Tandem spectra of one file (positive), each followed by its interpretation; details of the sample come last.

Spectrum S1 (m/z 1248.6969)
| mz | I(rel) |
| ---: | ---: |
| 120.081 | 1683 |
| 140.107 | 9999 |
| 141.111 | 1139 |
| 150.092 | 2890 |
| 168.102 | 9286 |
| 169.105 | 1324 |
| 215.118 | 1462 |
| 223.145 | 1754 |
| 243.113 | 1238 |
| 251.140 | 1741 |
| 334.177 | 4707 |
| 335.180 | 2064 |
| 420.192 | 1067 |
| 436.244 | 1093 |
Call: By mass alone: 150.092 C9H12NO+, 140.107 C8H14NO+, 120.081 C8H10N+. Often a marker: 120.081 (phenylalanine immonium); isomers are possible. RT = 10.7 min

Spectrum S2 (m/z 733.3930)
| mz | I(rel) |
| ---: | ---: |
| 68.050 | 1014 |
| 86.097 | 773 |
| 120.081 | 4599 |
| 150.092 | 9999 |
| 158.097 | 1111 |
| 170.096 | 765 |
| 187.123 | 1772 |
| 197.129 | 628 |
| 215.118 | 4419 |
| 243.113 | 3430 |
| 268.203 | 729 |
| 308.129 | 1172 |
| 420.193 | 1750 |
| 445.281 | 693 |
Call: By mass alone: 158.097 C11H12N+, 150.092 C9H12NO+, 120.081 C8H10N+, 86.097 C5H12N+. Often a marker: 120.081 (phenylalanine immonium); isomers are possible. RT = 10.7 min

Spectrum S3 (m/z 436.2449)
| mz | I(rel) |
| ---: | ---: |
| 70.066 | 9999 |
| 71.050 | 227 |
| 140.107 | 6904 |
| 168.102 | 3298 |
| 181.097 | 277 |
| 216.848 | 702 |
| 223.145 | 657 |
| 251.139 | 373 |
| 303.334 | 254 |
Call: Formula candidates: C22H34N3O6+, score 0.61. Top candidate: [M+H]+ of C22H33N3O6. Under C22H34N3O6+: peaks explained: 223.145 C12H19N2O2+, 168.102 C9H14NO2+, 140.107 C8H14NO+, 70.066 C4H8N+. RT = 10.7 min

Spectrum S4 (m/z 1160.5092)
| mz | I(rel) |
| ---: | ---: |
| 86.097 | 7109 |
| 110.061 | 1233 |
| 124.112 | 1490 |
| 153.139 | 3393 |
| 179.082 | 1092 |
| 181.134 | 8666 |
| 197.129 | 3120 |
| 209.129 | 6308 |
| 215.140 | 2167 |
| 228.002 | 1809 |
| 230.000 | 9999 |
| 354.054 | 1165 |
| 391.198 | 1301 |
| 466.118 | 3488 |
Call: By mass alone: 153.139 C9H17N2+, 124.112 C8H14N+, 110.061 C6H8NO+, 86.097 C5H12N+. Often a marker: 86.097 (leucine or isoleucine immonium); isomers are possible. RT = 10.7 min

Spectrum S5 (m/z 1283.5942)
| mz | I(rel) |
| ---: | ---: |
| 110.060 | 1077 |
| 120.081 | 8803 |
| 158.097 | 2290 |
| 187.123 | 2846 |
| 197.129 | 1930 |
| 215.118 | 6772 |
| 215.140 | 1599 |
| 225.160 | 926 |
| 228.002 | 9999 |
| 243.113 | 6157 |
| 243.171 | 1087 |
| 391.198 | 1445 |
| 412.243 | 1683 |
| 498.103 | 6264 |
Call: By mass alone: 158.097 C11H12N+, 120.081 C8H10N+, 110.060 C6H8NO+. Often a marker: 120.081 (phenylalanine immonium); isomers are possible. RT = 10.7 min

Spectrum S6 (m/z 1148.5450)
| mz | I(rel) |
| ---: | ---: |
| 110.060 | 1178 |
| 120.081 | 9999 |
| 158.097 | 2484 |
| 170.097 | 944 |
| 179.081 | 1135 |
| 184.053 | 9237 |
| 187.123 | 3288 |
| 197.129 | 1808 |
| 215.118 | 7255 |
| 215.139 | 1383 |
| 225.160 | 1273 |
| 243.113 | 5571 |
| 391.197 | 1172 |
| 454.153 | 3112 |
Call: By mass alone: 170.097 C12H12N+, 158.097 C11H12N+, 120.081 C8H10N+, 110.060 C6H8NO+. Often a marker: 120.081 (phenylalanine immonium); isomers are possible. RT = 10.6 min

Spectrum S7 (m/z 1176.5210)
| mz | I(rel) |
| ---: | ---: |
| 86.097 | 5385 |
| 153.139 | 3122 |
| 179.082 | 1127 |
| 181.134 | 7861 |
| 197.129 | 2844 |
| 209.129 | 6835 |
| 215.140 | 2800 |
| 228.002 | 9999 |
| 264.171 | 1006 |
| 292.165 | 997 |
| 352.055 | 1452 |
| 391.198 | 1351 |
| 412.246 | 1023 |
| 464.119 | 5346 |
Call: By mass alone: 153.139 C9H17N2+, 86.097 C5H12N+. Often a marker: 86.097 (leucine or isoleucine immonium); isomers are possible. RT = 10.7 min

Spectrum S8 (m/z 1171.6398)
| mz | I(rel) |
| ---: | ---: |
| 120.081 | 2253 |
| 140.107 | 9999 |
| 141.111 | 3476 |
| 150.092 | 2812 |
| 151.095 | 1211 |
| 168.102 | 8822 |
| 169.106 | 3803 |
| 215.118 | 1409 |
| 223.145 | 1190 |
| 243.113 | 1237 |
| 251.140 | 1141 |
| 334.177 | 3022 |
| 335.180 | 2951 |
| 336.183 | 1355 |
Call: By mass alone: 150.092 C9H12NO+, 140.107 C8H14NO+, 120.081 C8H10N+. Often a marker: 120.081 (phenylalanine immonium); isomers are possible. RT = 10.7 min

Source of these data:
Mass spectrometer: Q Exactive HF
Sample metadata: run type: standard
Study: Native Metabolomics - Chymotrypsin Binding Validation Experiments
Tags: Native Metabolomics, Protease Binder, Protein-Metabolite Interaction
